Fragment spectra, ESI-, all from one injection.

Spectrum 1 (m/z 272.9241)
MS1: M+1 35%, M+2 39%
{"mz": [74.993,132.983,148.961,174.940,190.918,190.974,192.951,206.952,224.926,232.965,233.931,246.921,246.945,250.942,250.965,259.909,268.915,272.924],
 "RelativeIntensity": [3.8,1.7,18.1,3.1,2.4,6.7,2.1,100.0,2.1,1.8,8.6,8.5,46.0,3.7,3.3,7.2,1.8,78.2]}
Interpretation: Reads as inorganic or metal-containing ion. Retention time: 1359 s. CE 35.

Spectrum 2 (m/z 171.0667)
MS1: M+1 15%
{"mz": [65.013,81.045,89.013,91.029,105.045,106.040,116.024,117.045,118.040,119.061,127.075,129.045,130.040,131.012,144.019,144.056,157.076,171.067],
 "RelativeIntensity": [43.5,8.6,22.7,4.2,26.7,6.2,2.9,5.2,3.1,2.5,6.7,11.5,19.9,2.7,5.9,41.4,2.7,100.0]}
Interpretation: Ion formula probably C9H7N4-. The call may need more than this one scan. Retention time: 1351 s. CE 35.

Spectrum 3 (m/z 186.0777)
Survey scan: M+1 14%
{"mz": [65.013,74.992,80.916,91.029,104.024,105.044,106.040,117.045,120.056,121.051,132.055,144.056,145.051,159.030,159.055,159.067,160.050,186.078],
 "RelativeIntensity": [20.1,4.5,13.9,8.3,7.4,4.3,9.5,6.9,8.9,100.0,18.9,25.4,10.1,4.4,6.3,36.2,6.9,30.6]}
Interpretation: The ion is C9H8N5-. A better scan would help confirm this. Retention time: 1348 s. CE 35.

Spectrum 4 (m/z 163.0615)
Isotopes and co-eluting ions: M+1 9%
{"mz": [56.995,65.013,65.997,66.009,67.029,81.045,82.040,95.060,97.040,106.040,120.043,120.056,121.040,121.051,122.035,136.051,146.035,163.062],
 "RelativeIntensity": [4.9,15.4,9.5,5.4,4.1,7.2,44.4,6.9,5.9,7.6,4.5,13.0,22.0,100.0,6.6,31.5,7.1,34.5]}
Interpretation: Ion formula probably C7H7N4O-. The call may need more than this one scan. Retention time: 1366 s. CE 35.

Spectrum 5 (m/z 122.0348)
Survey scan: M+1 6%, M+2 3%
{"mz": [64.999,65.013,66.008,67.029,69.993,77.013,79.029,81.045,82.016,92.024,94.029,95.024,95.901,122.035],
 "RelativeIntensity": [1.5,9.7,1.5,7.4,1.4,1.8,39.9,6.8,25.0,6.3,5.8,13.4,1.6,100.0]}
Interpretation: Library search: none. No confident formula. Precursor loses HCN to 95.024, CH2O to 92.024, HNCO to 79.029. Retention time: 1365 s. CE 35.

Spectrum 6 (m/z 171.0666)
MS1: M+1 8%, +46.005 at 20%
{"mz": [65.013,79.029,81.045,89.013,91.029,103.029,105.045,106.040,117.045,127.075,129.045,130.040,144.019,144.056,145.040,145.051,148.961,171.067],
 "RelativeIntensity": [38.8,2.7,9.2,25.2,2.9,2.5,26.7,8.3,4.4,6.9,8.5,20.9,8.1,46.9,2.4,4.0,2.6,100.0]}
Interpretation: Ion formula probably C9H7N4-. The call may need more than this one scan. Retention time: 1363 s. CE 35.

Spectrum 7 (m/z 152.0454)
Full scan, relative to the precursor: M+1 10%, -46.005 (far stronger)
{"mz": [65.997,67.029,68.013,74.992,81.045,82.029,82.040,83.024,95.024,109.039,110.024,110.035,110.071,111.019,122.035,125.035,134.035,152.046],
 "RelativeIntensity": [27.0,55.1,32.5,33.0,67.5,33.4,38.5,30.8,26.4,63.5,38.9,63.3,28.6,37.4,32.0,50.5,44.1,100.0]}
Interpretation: Ion formula probably C6H6N3O2-. Retention time: 1355 s. CE 35.

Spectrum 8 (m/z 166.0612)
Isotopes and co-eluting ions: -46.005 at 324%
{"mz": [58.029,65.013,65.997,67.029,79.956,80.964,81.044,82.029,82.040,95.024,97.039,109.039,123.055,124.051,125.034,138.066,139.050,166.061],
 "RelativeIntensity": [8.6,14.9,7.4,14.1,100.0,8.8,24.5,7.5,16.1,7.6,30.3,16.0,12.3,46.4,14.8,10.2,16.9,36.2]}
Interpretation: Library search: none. No confident formula. Precursor loses HCN to 139.050, CO to 138.066, C2H2O to 124.051, HNCO to 123.055. Retention time: 1356 s. CE 35.

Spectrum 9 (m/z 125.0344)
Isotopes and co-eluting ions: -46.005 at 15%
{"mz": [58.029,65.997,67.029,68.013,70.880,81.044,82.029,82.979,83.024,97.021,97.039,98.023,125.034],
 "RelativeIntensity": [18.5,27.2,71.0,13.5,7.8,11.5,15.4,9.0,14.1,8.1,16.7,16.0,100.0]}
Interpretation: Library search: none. No confident formula. Precursor loses HCN to 98.023, CO to 97.039, C2H2O to 83.024, HNCO to 82.029. Retention time: 1356 s. CE 35.

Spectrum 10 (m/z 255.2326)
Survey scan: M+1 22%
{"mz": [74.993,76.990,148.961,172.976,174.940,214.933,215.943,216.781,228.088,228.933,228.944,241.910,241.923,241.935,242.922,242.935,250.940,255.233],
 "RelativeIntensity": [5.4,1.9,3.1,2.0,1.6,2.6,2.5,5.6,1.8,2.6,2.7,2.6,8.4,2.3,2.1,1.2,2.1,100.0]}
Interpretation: Ion formula probably C16H31O2-. A better scan would help confirm this. Retention time: 1359 s. CE 35.

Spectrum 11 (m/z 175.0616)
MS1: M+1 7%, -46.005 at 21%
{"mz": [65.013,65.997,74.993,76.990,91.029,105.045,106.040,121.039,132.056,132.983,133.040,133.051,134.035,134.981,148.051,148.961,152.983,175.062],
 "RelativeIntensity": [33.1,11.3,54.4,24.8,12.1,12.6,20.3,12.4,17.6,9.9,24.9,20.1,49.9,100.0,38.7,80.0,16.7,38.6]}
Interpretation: Ion formula probably C7H11O5-. Some main peaks are unassigned, so the spectrum may be mixed. Retention time: 1355 s. CE 35.

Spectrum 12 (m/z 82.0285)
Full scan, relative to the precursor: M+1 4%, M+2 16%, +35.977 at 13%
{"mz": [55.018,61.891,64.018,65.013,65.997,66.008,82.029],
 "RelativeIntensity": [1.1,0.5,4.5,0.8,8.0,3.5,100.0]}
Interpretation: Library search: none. No confident formula. Precursor loses H2O to 64.018, HCN to 55.018. Retention time: 1362 s. CE 35.

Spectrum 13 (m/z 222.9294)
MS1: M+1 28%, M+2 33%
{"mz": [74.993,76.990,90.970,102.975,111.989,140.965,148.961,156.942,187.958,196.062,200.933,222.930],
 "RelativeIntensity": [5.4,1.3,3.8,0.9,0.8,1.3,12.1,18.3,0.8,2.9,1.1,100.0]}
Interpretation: Reads as inorganic or metal-containing ion. Retention time: 1363 s. CE 35.

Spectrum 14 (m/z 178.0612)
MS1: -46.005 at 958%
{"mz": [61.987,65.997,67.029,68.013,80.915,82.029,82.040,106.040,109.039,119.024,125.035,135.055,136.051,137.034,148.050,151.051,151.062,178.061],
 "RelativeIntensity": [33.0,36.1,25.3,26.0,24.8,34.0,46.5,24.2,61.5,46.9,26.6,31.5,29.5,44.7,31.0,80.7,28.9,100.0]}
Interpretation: Ion formula probably C8H8N3O2-. A better scan would help confirm this. Retention time: 1360 s. CE 35.

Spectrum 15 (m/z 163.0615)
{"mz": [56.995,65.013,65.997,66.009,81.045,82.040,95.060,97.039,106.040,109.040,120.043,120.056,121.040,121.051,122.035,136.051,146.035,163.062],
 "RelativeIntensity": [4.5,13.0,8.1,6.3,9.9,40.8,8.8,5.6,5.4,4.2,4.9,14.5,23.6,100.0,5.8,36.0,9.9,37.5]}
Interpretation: Ion formula probably C7H7N4O-. The call may need more than this one scan. Retention time: 1355 s. CE 35.

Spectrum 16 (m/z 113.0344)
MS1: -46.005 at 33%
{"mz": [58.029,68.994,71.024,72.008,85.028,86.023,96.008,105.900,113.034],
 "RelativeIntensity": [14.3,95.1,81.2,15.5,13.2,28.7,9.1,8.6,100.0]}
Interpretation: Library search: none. No confident formula. Precursor loses HCN to 86.023, C2H2O to 71.024. Retention time: 1366 s. CE 35.

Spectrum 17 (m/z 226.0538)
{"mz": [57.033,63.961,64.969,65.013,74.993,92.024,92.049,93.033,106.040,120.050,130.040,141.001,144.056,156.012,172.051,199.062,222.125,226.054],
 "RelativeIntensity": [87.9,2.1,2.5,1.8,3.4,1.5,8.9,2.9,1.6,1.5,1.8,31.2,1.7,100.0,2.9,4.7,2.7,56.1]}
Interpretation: Ion formula probably C10H12NO3S-. The call may need more than this one scan. Retention time: 1362 s. CE 35.

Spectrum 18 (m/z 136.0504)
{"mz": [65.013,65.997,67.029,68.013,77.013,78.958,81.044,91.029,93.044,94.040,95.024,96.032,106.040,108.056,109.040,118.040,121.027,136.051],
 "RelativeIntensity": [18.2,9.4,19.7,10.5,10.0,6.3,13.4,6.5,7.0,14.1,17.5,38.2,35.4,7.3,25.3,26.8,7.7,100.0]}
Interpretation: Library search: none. No confident formula. Precursor loses H2O to 118.040, HCN to 109.040, CH2O to 106.040, C2H2O to 94.040. Retention time: 1353 s. CE 35.

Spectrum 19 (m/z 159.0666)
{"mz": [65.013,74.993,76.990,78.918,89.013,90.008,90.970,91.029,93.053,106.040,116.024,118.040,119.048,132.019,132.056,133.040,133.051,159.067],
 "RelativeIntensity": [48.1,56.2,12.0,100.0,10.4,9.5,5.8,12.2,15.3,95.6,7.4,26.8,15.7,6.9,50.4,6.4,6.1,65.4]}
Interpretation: Ion formula probably C8H7N4-. A better scan would help confirm this. The spectrum may be mixed. Retention time: 1367 s. CE 35.

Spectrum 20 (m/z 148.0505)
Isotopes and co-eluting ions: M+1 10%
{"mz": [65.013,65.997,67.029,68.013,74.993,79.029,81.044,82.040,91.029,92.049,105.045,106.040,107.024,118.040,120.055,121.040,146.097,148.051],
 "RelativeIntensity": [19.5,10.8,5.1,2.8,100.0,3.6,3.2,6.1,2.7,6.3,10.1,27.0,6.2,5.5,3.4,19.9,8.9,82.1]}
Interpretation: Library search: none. No confident formula. Precursor loses HCN to 121.040, C2H2O to 106.040, HNCO to 105.045. Retention time: 1357 s. CE 35.

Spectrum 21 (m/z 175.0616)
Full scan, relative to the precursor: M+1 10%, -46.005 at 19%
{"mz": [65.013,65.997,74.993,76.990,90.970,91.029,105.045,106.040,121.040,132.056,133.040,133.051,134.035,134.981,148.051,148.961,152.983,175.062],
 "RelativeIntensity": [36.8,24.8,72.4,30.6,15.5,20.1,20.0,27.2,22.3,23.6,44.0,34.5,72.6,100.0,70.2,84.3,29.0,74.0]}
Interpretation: Ion formula probably C7H11O5-. Some main peaks are unassigned, so the spectrum may be mixed. Retention time: 1367 s. CE 35.

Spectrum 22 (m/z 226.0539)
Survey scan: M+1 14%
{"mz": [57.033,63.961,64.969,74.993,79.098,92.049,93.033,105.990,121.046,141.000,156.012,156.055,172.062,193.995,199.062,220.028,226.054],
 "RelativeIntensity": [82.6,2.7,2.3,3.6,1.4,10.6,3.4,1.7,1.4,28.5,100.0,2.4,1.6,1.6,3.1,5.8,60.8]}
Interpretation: Ion formula probably C10H12NO3S-. The call may need more than this one scan. Retention time: 1351 s. CE 35.

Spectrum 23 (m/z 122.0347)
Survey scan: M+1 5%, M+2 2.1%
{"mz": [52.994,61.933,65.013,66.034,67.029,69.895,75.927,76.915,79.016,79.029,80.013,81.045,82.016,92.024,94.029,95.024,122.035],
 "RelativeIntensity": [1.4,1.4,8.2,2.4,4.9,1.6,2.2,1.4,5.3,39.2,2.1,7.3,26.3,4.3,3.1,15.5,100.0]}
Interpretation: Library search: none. No confident formula. Precursor loses HCN to 95.024, CH2O to 92.024, HNCO to 79.029. Retention time: 1354 s. CE 35.

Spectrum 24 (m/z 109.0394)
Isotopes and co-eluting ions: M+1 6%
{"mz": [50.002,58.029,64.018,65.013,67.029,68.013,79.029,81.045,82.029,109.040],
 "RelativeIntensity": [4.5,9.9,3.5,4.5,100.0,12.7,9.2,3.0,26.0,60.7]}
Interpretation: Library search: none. No confident formula. Precursor loses HCN to 82.029, C2H2O to 67.029. Retention time: 1357 s. CE 35.

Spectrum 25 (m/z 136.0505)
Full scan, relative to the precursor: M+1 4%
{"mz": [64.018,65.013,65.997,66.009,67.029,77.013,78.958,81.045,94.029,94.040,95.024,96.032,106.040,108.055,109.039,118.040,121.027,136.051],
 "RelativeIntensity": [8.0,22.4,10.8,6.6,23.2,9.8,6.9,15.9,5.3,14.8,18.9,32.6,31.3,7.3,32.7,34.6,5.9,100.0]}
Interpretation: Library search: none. No confident formula. Precursor loses H2O to 118.040, HCN to 109.039, CH2O to 106.040, C2H2O to 94.040. Retention time: 1364 s. CE 35.

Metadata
Mass spectrometer: Q Exactive
Study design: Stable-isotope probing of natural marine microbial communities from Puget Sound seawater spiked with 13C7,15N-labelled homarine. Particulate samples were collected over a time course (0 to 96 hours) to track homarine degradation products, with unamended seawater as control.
Treatment: 13C7,15N-labelled homarine
Setting: Puget Sound seawater, 8 m depth, summer
Method: HILIC negative mode DDA
Dose: 90 nM
Material: marine particulate matter on filter
Time: 24 hours
Latitude and longitude as deposited: 48.15 N, 123.01 W
Title: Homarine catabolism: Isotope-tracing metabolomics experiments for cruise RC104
